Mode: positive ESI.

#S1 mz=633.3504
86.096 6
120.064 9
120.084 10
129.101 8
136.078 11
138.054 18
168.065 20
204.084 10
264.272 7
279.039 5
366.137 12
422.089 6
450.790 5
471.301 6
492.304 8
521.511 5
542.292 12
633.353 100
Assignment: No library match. Formula: undetermined. Small ions: 86.096 C5H12N+. Often a marker: 86.096 (leucine or isoleucine immonium); isomers are possible. tR 13.4 min.

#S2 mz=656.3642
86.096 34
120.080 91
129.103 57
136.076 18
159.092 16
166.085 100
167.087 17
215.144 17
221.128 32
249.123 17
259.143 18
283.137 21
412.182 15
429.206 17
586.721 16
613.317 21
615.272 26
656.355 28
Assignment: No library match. Formula: undetermined. Small ions: 159.092 C10H11N2+, 136.076 C8H10NO+, 120.080 C8H10N+, 86.096 C5H12N+. Often a marker: 159.092 (tryptophan immonium), 136.076 (tyrosine immonium), 120.080 (phenylalanine immonium); isomers are possible. tR 13.4 min.

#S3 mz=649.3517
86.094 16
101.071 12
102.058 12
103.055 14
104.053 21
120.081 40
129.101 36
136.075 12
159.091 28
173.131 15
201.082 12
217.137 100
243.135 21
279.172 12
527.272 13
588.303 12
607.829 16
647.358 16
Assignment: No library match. Formula: undetermined. Small ions: 173.131 C13H17+, 159.091 C10H11N2+, 103.055 C8H7+, 101.071 C4H9N2O+. Often a marker: 159.091 (tryptophan immonium); isomers are possible. tR 13.4 min.

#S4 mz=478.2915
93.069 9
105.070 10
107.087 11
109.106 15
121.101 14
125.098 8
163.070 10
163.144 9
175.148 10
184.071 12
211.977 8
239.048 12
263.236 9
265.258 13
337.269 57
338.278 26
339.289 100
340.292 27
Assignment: The ion is C23H45NO7P+. This scan alone may not settle the call. tR 13.2 min.

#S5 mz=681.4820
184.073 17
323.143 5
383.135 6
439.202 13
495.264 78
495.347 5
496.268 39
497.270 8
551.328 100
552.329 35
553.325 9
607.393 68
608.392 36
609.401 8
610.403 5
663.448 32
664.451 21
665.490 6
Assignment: Tentatively Tris(2,4-di-tert-butylphenyl)phosphate, CC(C)(C)c1ccc(OP(=O)(Oc2ccc(C(C)(C)C)cc2C(C)(C)C)Oc2ccc(C(C)(C)C)cc2C(C)(C)C)c(C(C)(C)C)c1 (C42H63O4P, [M+NH4]+). What was isolated is the M+1 isotope of that ion. (p = 0.65). tR 13.3 min.

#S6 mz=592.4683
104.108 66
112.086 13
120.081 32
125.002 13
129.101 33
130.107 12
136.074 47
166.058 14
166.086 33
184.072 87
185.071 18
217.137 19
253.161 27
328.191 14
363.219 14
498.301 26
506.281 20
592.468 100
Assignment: The ion is C32H67NO6P+. This scan alone may not settle the call. tR 13.4 min.

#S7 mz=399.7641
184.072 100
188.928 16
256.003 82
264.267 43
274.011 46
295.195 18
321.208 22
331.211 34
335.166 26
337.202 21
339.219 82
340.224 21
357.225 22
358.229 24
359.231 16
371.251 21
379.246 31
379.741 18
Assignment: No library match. Formula: undetermined. tR 13.4 min.

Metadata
Species: Homo sapiens
Mass spectrometer: maXis
Run details: material: sputum; clinical group: cystic fibrosis; extract: ethyl acetate and methanol; method: Bruker maXis Impact II, C18 reversed-phase LC-MS/MS
Title: Longitudinal CF Sputum Samples
Repository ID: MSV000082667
